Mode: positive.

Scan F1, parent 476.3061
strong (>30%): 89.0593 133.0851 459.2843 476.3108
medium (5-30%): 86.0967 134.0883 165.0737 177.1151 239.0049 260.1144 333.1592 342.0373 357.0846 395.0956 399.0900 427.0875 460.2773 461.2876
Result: Tentative composition C20H46NO11+. Eluted at 2.5 min.

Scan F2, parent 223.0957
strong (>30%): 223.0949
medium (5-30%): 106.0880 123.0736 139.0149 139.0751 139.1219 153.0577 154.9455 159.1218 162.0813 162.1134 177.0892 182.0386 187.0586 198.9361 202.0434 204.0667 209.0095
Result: Tentative composition C12H15O4+. This scan alone may not settle the call. Eluted at 1.3 min.

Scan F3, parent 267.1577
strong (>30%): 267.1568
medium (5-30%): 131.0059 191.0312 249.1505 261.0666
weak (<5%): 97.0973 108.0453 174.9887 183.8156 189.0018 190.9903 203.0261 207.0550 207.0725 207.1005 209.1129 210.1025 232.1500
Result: Tentative composition C13H24NaO4+. This scan alone may not settle the call. Eluted at 2.5 min.

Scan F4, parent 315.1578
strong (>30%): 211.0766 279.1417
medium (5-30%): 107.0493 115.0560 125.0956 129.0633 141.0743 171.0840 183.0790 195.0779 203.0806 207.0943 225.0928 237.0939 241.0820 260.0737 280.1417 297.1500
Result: Tentative composition C19H23O4+. This scan alone may not settle the call. Much of the strong signal is not assigned to this ion. Eluted at 2.6 min.

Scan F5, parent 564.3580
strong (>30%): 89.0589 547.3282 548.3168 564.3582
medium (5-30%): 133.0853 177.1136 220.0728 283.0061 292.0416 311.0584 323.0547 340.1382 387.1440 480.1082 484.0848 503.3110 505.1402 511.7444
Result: Tentative composition C24H54NO13+. Eluted at 2.7 min.

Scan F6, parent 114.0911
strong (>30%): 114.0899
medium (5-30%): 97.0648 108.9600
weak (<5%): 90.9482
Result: Tentative composition C6H12NO+. This scan alone may not settle the call. Eluted at 0.9 min.

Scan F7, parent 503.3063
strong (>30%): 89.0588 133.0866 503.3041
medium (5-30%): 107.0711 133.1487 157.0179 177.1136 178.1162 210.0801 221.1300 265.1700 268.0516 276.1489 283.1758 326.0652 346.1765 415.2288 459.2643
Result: Likely undecaethylene glycol, OCCOCCOCCOCCOCCOCCOCCOCCOCCOCCOCCO (C22H46O12, [M+H]+). Likely class: Organooxygen compounds. Estimated probability 0.83. Eluted at 2.6 min.
Structure candidates for C22H46O12 [M+H]+, most likely first: undecaethylene glycol, OCCOCCOCCOCCOCCOCCOCCOCCOCCOCCOCCO: 83%; other: 17%

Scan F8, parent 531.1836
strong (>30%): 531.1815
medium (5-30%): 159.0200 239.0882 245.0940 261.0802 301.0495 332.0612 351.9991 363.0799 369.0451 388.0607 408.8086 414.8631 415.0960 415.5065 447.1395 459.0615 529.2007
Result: Composition C25H32NaO11+; not identified further. Another ion of the same compound would help confirm this. Eluted at 2.1 min.

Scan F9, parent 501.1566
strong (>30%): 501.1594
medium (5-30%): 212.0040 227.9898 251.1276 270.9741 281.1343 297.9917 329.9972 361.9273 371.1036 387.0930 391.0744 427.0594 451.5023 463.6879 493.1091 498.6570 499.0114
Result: Tentative composition C20H30NaO13+. This scan alone may not settle the call. Eluted at 1.9 min.

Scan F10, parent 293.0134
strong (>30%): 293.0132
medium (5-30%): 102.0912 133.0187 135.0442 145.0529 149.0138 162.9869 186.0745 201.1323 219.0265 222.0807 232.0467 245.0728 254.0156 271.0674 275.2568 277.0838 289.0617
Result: Composition C9H10N4NaO2S2+; not identified further. Another ion of the same compound would help confirm this. Eluted at 2.1 min.

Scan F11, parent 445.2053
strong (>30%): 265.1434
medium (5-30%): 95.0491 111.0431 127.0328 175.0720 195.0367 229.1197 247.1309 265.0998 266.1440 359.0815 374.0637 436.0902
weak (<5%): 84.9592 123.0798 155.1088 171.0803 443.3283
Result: [M+H]+ of C21H32O10; a weak lead is dihydrophaseic acid 4-O-glucoside, CC(C=CC1(O)C2(C)COC1(C)CC(OC1OC(CO)C(O)C(O)C1O)C2)=CC(=O)O or something close to it. This scan alone may not settle the call. Estimated probability 0.55. Eluted at 2.4 min.
Structure candidates for C21H32O10 [M+H]+, most likely first: dihydrophaseic acid 4-O-glucoside, CC(C=CC1(O)C2(C)COC1(C)CC(OC1OC(CO)C(O)C(O)C1O)C2)=CC(=O)O: 55%; other: 45%

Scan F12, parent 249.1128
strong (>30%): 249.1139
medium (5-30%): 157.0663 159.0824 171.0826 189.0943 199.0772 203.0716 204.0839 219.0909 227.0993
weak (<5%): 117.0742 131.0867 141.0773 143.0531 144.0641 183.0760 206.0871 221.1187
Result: Losses from the precursor: CO to 221.1187, C2H6O to 203.0716. Eluted at 2.5 min.

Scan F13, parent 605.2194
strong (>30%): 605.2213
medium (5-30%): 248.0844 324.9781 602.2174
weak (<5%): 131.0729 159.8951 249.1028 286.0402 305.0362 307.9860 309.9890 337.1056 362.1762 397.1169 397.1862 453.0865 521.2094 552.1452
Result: Tentative composition C28H38NaO13+. This scan alone may not settle the call. Eluted at 2.5 min.

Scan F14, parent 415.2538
strong (>30%): 89.0596 133.0855 177.1116 415.2561
medium (5-30%): 135.0894 178.1151 202.1052 216.1037 221.1431 240.1190 246.0521 251.0831 252.1621 260.0479 309.2098 328.1411 371.2148 413.2857
Result: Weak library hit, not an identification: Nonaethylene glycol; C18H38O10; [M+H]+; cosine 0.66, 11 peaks. Low-mass fragments fit 133.0855 C6H13O3+, 89.0596 C4H9O2+. Often a marker: 133.0855 (polyethylene glycol unit), 89.0596 (polyethylene glycol unit); isomers are possible. Eluted at 2.4 min.

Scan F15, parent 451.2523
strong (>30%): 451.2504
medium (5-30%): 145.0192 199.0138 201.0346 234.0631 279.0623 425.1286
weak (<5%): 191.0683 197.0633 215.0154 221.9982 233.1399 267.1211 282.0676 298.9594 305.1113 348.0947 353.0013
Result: Tentative composition C21H39O10+. May be an in-source fragment. Eluted at 2.6 min.

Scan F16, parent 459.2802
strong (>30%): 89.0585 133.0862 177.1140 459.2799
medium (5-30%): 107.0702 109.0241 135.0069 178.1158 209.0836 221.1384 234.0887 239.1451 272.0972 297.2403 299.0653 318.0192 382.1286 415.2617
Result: Likely decaethylene glycol, OCCOCCOCCOCCOCCOCCOCCOCCOCCOCCO (C20H42O11, [M+H]+). Likely class: Organooxygen compounds. Estimated probability 0.79. Eluted at 2.5 min.
Structure candidates for C20H42O11 [M+H]+, most likely first: decaethylene glycol, OCCOCCOCCOCCOCCOCCOCCOCCOCCOCCO: 79%; other: 21%

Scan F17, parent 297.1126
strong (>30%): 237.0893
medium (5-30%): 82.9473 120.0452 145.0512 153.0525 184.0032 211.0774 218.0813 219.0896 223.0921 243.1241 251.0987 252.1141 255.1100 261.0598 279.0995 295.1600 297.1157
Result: Tentative composition C18H17O4+. Eluted at 2.4 min.

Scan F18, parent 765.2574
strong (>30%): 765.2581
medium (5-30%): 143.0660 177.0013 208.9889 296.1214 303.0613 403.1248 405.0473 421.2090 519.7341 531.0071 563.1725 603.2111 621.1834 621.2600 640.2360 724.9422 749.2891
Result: Composition C34H46NaO18+; not identified further. This scan alone may not settle the call. Eluted at 2.6 min.

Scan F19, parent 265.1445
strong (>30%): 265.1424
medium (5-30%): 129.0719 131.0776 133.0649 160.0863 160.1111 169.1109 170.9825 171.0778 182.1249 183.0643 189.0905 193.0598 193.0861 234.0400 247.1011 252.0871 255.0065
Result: Composition C15H21O4+; not identified further. This scan alone may not settle the call. Eluted at 2.3 min.

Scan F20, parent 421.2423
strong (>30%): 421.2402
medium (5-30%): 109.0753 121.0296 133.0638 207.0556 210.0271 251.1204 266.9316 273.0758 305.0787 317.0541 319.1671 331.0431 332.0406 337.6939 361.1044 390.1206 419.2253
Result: Tentative composition C18H38NaO9+. Another ion of the same compound would help confirm this. Eluted at 2.7 min.

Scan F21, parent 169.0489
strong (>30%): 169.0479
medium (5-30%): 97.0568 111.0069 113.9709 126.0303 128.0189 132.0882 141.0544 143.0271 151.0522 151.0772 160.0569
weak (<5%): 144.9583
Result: Composition C8H9O4+; not identified further. This scan alone may not settle the call. Eluted at 1.5 min.

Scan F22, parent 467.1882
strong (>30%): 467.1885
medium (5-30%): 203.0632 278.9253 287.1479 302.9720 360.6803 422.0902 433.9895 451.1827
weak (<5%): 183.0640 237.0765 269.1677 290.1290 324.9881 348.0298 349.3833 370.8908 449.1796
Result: Tentative composition C21H32NaO10+. This scan alone may not settle the call. Eluted at 2.3 min.

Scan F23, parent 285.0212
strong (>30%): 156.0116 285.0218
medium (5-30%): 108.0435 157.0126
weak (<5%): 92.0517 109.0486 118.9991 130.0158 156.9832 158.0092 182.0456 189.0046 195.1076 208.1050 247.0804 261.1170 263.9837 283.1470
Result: Likely Sulfachloropyridazine, Nc1ccc(S(=O)(=O)Nc2ccc(Cl)nn2)cc1 (C10H9ClN4O2S, [M+H]+). Likely class: Benzene and substituted derivatives. Estimated probability 0.76. Eluted at 2.5 min.
Structure candidates for C10H9ClN4O2S [M+H]+, most likely first: Sulfachloropyridazine, Nc1ccc(S(=O)(=O)Nc2ccc(Cl)nn2)cc1: 76%; Sulfaclozine, Nc1ccc(S(=O)(=O)Nc2cncc(Cl)n2)cc1: 15%; other: 9%

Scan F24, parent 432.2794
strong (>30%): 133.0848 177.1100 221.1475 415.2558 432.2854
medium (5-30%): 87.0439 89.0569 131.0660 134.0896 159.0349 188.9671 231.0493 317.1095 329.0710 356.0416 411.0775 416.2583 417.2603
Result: Tentative composition C18H42NO10+. This spectrum alone may not be enough to confirm it. Eluted at 2.4 min.

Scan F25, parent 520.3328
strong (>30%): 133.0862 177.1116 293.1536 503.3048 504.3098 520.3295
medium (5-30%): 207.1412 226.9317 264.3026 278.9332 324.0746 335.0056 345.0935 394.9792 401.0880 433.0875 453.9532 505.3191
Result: Likely undecaethylene glycol, OCCOCCOCCOCCOCCOCCOCCOCCOCCOCCOCCO (C22H46O12, [M+NH4]+). Much of the strong signal is not assigned to this ion. Eluted at 2.6 min.
